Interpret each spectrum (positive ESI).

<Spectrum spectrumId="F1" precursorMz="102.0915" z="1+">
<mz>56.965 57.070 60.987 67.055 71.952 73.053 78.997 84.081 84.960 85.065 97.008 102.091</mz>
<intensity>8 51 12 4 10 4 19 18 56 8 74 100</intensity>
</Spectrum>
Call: The ion is C5H12NO+. Retention 49 s.

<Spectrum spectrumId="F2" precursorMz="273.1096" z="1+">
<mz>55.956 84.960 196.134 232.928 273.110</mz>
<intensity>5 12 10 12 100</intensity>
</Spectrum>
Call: Tentative composition C14H18NaO4+. This ion alone may not settle the call. Retention 272 s.

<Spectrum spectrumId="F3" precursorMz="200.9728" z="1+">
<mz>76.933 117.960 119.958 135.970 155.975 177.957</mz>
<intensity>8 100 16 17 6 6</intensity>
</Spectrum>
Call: Likely inorganic or metal-containing ion. Retention 442 s.

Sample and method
Mass spectrometer: Q Exactive
Run type: blank
Study: ABX 3D Mouse Plates 22-28
